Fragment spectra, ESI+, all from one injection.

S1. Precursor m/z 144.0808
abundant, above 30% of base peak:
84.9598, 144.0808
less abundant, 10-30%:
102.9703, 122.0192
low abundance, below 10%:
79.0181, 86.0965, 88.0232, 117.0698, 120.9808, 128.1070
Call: Tentative composition C10H10N+. Observed at 67 s.

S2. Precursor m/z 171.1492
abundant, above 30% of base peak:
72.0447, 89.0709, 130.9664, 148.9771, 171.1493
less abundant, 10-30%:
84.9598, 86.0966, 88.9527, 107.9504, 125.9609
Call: Ion C9H19N2O+, likely [M+H]+ of C9H18N2O; structure open. Much of the strong signal is not assigned to this ion. Observed at 67 s.

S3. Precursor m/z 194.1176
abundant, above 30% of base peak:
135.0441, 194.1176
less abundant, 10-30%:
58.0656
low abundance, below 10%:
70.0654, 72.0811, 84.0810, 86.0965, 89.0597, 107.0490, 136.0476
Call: Tentatively (4-carboxyphenyl)methyl-trimethylazanium, C[N+](C)(C)Cc1ccc(C(=O)O)cc1 (C11H16NO2, [M]+). Observed at 68 s.
Annotated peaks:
  194.1176 precursor
  135.0441 C8H7O2+ loss of C3H9N
  107.0490 C7H7O+ loss of C4H9NO
  86.0965 C5H12N+ loss of C6H4O2
  84.0810 C5H10N+ loss of C6H6O2
  72.0811 C4H10N+ loss of C7H6O2
  70.0654 C4H8N+ loss of C7H8O2
  58.0656 C3H8N+ loss of C8H8O2
Structure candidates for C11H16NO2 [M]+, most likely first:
  (4-carboxyphenyl)methyl-trimethylazanium, C[N+](C)(C)Cc1ccc(C(=O)O)cc1 0.55
  (3-carboxyphenyl)methyl-trimethylazanium, C[N+](C)(C)Cc1cccc(C(=O)O)c1 0.06
  something else 0.39

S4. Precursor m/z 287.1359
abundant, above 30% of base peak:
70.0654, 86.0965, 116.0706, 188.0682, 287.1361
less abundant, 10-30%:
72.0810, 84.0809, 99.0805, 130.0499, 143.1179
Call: Tentative composition C14H20N2NaO3+. This ion alone may not settle the call. Observed at 76 s.
Annotated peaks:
  287.1361 precursor
  188.0682 C9H11NNaO2+ loss of C5H9NO
  143.1179 C7H15N2O+ loss of C7H5NaO2
  130.0499 C5H8NO3+ loss of C9H12NNa
  116.0706 C5H10NO2+ loss of C9H10NNaO
  99.0805 C6H11O+ loss of C8H9N2NaO2
  86.0965 C5H12N+
  84.0809 C5H10N+
  72.0810 C4H10N+
  70.0654 C4H8N+

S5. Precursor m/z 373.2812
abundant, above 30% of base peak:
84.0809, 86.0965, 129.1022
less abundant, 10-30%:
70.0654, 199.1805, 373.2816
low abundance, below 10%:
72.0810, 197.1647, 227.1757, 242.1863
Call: Ion C18H37N4O4+, likely [M+H]+ of C18H36N4O4; structure open. Observed at 77 s.
Annotated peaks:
  373.2816 precursor
  242.1863 C12H24N3O2+ loss of C6H13NO2
  227.1757 C12H23N2O2+ loss of C6H14N2O2
  199.1805 C11H23N2O+ loss of C7H14N2O3
  197.1647 C11H21N2O+ loss of C7H16N2O3
  129.1022 C6H13N2O+
  86.0965 C5H12N+
  84.0809 C5H10N+
  72.0810 C4H10N+
  70.0654 C4H8N+
Structure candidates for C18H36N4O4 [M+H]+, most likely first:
  Lys-Leu-Leu, CC(C)CC(NC(=O)C(CC(C)C)NC(=O)C(N)CCCCN)C(=O)O 0.08
  Lys-Leu-Ile, CCC(C)C(NC(=O)C(CC(C)C)NC(=O)C(N)CCCCN)C(=O)O 0.04
  Lys-Ile-Leu, CCC(C)C(NC(=O)C(N)CCCCN)C(=O)NC(CC(C)C)C(=O)O 0.04
  Lys-Ile-Ile, CCC(C)C(NC(=O)C(NC(=O)C(N)CCCCN)C(C)CC)C(=O)O 0.04
  something else 0.80

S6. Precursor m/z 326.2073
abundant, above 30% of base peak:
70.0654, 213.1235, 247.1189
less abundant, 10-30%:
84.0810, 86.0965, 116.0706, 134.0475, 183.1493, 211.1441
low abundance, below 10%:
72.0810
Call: The ion is C16H28N3O4+. Likely class: Polypeptides. Observed at 79 s.
Annotated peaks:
  213.1235 C10H17N2O3+ loss of C6H11NO
  211.1441 C11H19N2O2+ loss of C5H9NO2
  183.1493 C10H19N2O+ loss of C6H9NO3
  134.0475 C7H6N2O+•
  116.0706 C5H10NO2+
  86.0965 C5H12N+
  84.0810 C5H10N+
  72.0810 C4H10N+
  70.0654 C4H8N+

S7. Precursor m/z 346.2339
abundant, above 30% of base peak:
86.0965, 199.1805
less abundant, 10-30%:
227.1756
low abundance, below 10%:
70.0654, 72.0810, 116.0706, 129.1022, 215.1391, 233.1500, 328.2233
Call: [M+H]+ of C16H31N3O5; a weak lead is Leu-Leu-Thr, CC(C)CC(N)C(=O)NC(CC(C)C)C(=O)NC(C(=O)O)C(C)O or something close to it. Observed at 80 s.
Annotated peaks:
  233.1500 C10H21N2O4+ loss of C6H11NO
  227.1756 C12H23N2O2+ loss of C4H9NO3
  215.1391 C10H19N2O3+ loss of C6H13NO2
  199.1805 C11H23N2O+ loss of C5H9NO4
  129.1022 C6H13N2O+
  116.0706 C5H10NO2+
  86.0965 C5H12N+
  72.0810 C4H10N+
  70.0654 C4H8N+

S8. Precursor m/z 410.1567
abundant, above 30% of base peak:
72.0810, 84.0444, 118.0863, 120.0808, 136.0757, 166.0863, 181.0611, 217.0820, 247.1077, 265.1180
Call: [M+H]+ of C18H23N3O8; probably Glu-Asp-Phe, NC(CCC(=O)O)C(=O)NC(CC(=O)O)C(=O)NC(Cc1ccccc1)C(=O)O or a near isomer. Likely class: Polypeptides. Observed at 82 s.
Annotated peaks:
  265.1180 C13H17N2O4+ loss of C5H7NO4
  247.1077 C13H15N2O3+ loss of C5H9NO5
  217.0820 C8H13N2O5+ loss of C10H11NO3
  181.0611 C8H9N2O3+
  166.0863 C9H12NO2+
  136.0757 C8H10NO+
  120.0808 C8H10N+
  118.0863 C5H12NO2+
  84.0444 C4H6NO+
  72.0810 C4H10N+
Structure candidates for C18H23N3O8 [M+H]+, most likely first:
  Glu-Asp-Phe, NC(CCC(=O)O)C(=O)NC(CC(=O)O)C(=O)NC(Cc1ccccc1)C(=O)O 0.72
  something else 0.28

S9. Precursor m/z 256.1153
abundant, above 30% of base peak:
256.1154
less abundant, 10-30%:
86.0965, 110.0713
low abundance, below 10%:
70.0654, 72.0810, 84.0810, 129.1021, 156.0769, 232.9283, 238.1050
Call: Tentatively Methyl pantothenate, COC(=O)CCNC(=O)C(O)C(C)(C)CO (C10H19NO5, [M+Na]+). Likely class: Carboxylic acids and derivatives. This ion alone may not settle the call. Observed at 83 s.
Annotated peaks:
  256.1154 precursor
  238.1050 C10H17NNaO4+ loss of H2O
  86.0965 C5H12N+ loss of C5H7NaO5
  84.0810 C5H10N+ loss of C5H9NaO5
  72.0810 C4H10N+ loss of C6H9NaO5
  70.0654 C4H8N+ loss of C6H11NaO5

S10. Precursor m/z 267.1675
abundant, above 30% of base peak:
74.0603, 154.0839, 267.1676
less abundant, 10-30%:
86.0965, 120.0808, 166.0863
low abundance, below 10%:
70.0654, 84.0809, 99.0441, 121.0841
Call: [M+Na]+ of C12H24N2O3; a weak lead is Leucylleucine, CC(C)CC(N)C(=O)NC(CC(C)C)C(=O)O or something close to it. Observed at 85 s.
Annotated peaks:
  267.1676 precursor
  166.0863 C9H12NO2+ loss of C3H12NNaO
  154.0839 C6H13NNaO2+ loss of C6H11NO
  120.0808 C8H10N+ loss of C4H14NNaO3
  99.0441 C5H7O2+ loss of C7H17N2NaO
  86.0965 C5H12N+ loss of C7H12NNaO3
  84.0809 C5H10N+ loss of C7H14NNaO3
  74.0603 C3H8NO+ loss of C9H16NNaO2
  70.0654 C4H8N+ loss of C8H16NNaO3
Structure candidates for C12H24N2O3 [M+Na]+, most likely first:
  Isoleucylisoleucine, CCC(C)C(N)C(=O)NC(C(=O)O)C(C)CC 0.06
  H-Ile-Leu-OH, CCC(C)C(N)C(=O)NC(CC(C)C)C(=O)O 0.04
  Leucylleucine, CC(C)CC(N)C(=O)NC(CC(C)C)C(=O)O 0.04
  something else 0.86

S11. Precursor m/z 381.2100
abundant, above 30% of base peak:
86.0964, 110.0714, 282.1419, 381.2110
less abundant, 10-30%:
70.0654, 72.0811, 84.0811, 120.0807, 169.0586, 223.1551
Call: Ion C16H30N4NaO5+, likely [M+Na]+ of C16H30N4O5; structure open. Observed at 85 s.
Annotated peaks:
  381.2110 precursor
  282.1419 C11H21N3NaO4+ loss of C5H9NO
  223.1551 C11H19N4O+ loss of C5H11NaO4
  169.0586 C5H10N2NaO3+
  120.0807 C8H10N+
  110.0714 C5H8N3+
  86.0964 C5H12N+
  84.0811 C5H10N+
  72.0811 C4H10N+
  70.0654 C4H8N+
Structure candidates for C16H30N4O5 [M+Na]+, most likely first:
  Ile-Gln-Val, CCC(C)C(N)C(=O)NC(CCC(N)=O)C(=O)NC(C(=O)O)C(C)C 0.14
  Leu-Gln-Val, CC(C)CC(N)C(=O)NC(CCC(N)=O)C(=O)NC(C(=O)O)C(C)C 0.03
  something else 0.83

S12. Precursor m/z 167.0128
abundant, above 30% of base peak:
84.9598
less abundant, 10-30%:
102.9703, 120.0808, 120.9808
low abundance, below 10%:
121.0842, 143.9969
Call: Likely calcium adduct ion: CaC5H7N2O2+. Observed at 87 s.

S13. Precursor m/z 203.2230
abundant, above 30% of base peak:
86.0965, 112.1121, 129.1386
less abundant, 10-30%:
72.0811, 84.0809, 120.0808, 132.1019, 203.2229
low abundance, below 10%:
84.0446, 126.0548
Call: [M+H]+ of C10H26N4; probably Spermine, NCCCNCCCCNCCCN or a near isomer. Observed at 88 s.
Annotated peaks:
  203.2229 precursor
  129.1386 C7H17N2+ loss of C3H10N2
  86.0965 C5H12N+ loss of C5H15N3
  84.0809 C5H10N+ loss of C5H17N3
  72.0811 C4H10N+ loss of C6H17N3
Structure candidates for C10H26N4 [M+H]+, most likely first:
  Spermine, NCCCNCCCCNCCCN 0.47
  something else 0.53

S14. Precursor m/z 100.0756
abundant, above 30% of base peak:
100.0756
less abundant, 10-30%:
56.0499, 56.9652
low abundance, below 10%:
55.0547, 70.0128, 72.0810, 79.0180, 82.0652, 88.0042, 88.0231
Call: Tentative composition C5H10NO+. Possibly formed in the source. Observed at 94 s.

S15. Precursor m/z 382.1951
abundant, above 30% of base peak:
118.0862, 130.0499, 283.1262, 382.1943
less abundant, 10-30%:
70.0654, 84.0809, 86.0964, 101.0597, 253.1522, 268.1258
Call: Ion C16H29N3NaO6+, likely [M+Na]+ of C16H29N3O6; structure open. This ion alone may not settle the call. Observed at 95 s.
Annotated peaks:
  382.1943 precursor
  283.1262 C11H20N2NaO5+ loss of C5H9NO
  268.1258 C10H19N3NaO4+ loss of C6H10O2
  253.1522 C11H22N2NaO3+ loss of C5H7NO3
  130.0499 C5H8NO3+
  118.0862 C5H12NO2+
  101.0597 C5H9O2+
  86.0964 C5H12N+
  84.0809 C5H10N+
  70.0654 C4H8N+

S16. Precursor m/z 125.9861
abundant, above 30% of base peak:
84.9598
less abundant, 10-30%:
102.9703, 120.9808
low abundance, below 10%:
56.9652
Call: Likely calcium adduct ion: CaC3H4NO2+. Observed at 97 s.

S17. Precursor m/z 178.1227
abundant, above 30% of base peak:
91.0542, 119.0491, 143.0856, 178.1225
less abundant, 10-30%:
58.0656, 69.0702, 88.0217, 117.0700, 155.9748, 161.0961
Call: Ion C11H16NO+, likely [M+H]+ of C11H15NO; structure open. Observed at 98 s.
Annotated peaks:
  178.1225 precursor
  161.0961 C11H13O+ loss of NH3
  143.0856 C11H11+ loss of H2O + NH3
  119.0491 C8H7O+ loss of C3H9N
  117.0700 C9H9+ loss of C2H7NO
  91.0542 C7H7+ loss of C4H9NO
  69.0702 C5H9+ loss of C6H7NO
  58.0656 C3H8N+ loss of C8H8O
Structure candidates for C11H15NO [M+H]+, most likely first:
  2-amino-1-phenylpentan-3-one, CCC(=O)C(N)Cc1ccccc1 0.45
  something else 0.55

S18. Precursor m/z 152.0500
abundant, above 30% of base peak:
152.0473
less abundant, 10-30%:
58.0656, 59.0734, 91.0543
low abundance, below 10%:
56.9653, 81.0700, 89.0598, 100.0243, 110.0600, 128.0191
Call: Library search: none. Formula: undetermined. Small ions: 89.0598 C4H9O2+, 58.0656 C3H8N+. Observed at 98 s.

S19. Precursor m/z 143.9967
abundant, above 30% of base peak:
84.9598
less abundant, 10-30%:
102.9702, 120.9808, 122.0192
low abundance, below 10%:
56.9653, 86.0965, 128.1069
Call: Reads as inorganic or metal-containing ion. Observed at 99 s.

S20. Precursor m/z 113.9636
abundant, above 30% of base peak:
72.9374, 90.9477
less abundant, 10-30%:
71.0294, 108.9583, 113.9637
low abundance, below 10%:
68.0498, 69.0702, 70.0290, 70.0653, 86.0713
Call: Likely iron adduct ion: FeC2H4NO+. Observed at 100 s.

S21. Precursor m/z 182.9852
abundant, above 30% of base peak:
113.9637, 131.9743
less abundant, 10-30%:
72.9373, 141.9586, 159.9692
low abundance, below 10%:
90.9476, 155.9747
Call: Reads as inorganic or metal-containing ion. Observed at 102 s.

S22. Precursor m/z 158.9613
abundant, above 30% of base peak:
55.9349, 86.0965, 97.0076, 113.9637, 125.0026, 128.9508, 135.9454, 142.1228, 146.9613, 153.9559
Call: Reads as inorganic or metal-containing ion. Observed at 105 s.

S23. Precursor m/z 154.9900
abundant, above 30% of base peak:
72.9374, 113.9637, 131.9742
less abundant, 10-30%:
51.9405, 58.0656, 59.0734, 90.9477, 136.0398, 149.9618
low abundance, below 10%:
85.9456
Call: Reads as inorganic or metal-containing ion. Observed at 106 s.

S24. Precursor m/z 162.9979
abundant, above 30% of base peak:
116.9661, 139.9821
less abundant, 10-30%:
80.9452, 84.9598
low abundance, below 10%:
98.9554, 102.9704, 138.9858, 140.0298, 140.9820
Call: Reads as inorganic or metal-containing ion. Observed at 108 s.

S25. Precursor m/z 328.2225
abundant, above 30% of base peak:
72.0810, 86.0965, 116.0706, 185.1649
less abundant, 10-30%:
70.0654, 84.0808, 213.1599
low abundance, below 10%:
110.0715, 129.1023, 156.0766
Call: [M+H]+ of C16H29N3O4; a weak lead is Leu-Val-Pro, CC(C)CC(N)C(=O)NC(C(=O)N1CCCC1C(=O)O)C(C)C or something close to it. Observed at 110 s.
Annotated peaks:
  213.1599 C11H21N2O2+ loss of C5H9NO2
  185.1649 C10H21N2O+ loss of C6H9NO3
  156.0766 C6H10N3O2+ loss of C10H20O2
  129.1023 C6H13N2O+ loss of C10H17NO3
  116.0706 C5H10NO2+
  110.0715 C5H8N3+
  86.0965 C5H12N+
  84.0808 C5H10N+
  72.0810 C4H10N+
  70.0654 C4H8N+
Structure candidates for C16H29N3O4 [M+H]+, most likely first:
  Ile-Val-Pro, CCC(C)C(N)C(=O)NC(C(=O)N1CCCC1C(=O)O)C(C)C 0.10
  Val-Ile-Pro, CCC(C)C(NC(=O)C(N)C(C)C)C(=O)N1CCCC1C(=O)O 0.08
  Leu-Val-Pro, CC(C)CC(N)C(=O)NC(C(=O)N1CCCC1C(=O)O)C(C)C 0.06
  Val-Leu-Pro, CC(C)CC(NC(=O)C(N)C(C)C)C(=O)N1CCCC1C(=O)O 0.04
  something else 0.72

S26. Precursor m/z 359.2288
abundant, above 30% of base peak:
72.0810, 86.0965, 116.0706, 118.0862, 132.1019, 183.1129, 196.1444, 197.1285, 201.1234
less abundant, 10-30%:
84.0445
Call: [M+H]+ of C16H30N4O5; a weak lead is Gln-Val-Leu, CC(C)CC(NC(=O)C(NC(=O)C(N)CCC(N)=O)C(C)C)C(=O)O or something close to it. Observed at 113 s.
Annotated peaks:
  201.1234 C9H17N2O3+ loss of C7H14N2O2
  197.1285 C10H17N2O2+ loss of C6H14N2O3
  196.1444 C10H18N3O+ loss of C6H13NO4
  183.1129 C9H15N2O2+ loss of C7H16N2O3
  132.1019 C6H14NO2+
  118.0862 C5H12NO2+
  116.0706 C5H10NO2+
  86.0965 C5H12N+
  84.0445 C4H6NO+
  72.0810 C4H10N+
Structure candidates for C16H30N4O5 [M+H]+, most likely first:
  Gln-Val-Leu, CC(C)CC(NC(=O)C(NC(=O)C(N)CCC(N)=O)C(C)C)C(=O)O 0.33
  Gln-Val-Ile, CCC(C)C(NC(=O)C(NC(=O)C(N)CCC(N)=O)C(C)C)C(=O)O 0.12
  something else 0.55

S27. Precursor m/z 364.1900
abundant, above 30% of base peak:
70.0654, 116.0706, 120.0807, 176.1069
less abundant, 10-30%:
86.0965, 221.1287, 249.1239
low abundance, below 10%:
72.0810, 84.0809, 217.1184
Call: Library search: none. Formula candidates: C15H30N3O5S+ (98% of fragment height). Small ions: 120.0807 C8H10N+, 116.0706 C5H10NO2+, 86.0965 C5H12N+, 84.0809 C5H10N+, 72.0810 C4H10N+, 70.0654 C4H8N+. Observed at 114 s.

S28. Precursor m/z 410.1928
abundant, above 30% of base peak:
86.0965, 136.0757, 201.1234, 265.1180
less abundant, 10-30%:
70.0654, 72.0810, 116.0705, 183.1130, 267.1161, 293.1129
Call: [M+H]+ of C19H27N3O7; a weak lead is Glu-Tyr-Val, CC(C)C(NC(=O)C(Cc1ccc(O)cc1)NC(=O)C(N)CCC(=O)O)C(=O)O or something close to it. Observed at 118 s.
Annotated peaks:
  293.1129 C14H17N2O5+ loss of C5H11NO2
  265.1180 C13H17N2O4+ loss of C6H11NO3
  201.1234 C9H17N2O3+
  183.1130 C9H15N2O2+
  136.0757 C8H10NO+
  116.0705 C5H10NO2+
  86.0965 C5H12N+
  72.0810 C4H10N+
  70.0654 C4H8N+
Structure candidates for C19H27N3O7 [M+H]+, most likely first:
  Tyr-Glu-Val, CC(C)C(NC(=O)C(CCC(=O)O)NC(=O)C(N)Cc1ccc(O)cc1)C(=O)O 0.14
  Glu-Tyr-Val, CC(C)C(NC(=O)C(Cc1ccc(O)cc1)NC(=O)C(N)CCC(=O)O)C(=O)O 0.05
  something else 0.81

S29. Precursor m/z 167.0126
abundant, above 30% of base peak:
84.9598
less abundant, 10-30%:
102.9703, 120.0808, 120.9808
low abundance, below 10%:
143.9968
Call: Likely calcium adduct ion: CaC5H7N2O2+. Observed at 118 s.

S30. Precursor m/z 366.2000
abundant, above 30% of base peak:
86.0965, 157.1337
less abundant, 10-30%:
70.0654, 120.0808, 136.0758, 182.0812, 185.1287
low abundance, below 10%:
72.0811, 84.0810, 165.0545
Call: [M+H]+ of C18H27N3O5; a weak lead is Ala-Ile-Tyr, CCC(C)C(NC(=O)C(C)N)C(=O)NC(Cc1ccc(O)cc1)C(=O)O or something close to it. Observed at 124 s.
Annotated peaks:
  185.1287 C9H17N2O2+ loss of C9H11NO3
  182.0812 C9H12NO3+ loss of C9H16N2O2
  165.0545 C9H9O3+
  157.1337 C8H17N2O+
  136.0758 C8H10NO+
  120.0808 C8H10N+
  86.0965 C5H12N+
  84.0810 C5H10N+
  72.0811 C4H10N+
  70.0654 C4H8N+
Structure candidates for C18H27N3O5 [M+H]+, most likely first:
  Ile-Ala-Tyr, CCC(C)C(N)C(=O)NC(C)C(=O)NC(Cc1ccc(O)cc1)C(=O)O 0.17
  Ala-Ile-Tyr, CCC(C)C(NC(=O)C(C)N)C(=O)NC(Cc1ccc(O)cc1)C(=O)O 0.10
  Leu-Ala-Tyr, CC(C)CC(N)C(=O)NC(C)C(=O)NC(Cc1ccc(O)cc1)C(=O)O 0.06
  something else 0.67

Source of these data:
Sample origin: Homo sapiens
MS platform: Q Exactive
Preparation in this study: Stool (about 30 mg) extracted; C18 reversed-phase LC-MS/MS, positive mode, Q Exactive; 5 µL injection.
Sample metadata: method: C18 reversed-phase, positive mode, Q Exactive; clinical group: inflammatory bowel disease; material: feces
Project: SEED - Hyperbaric
Accession: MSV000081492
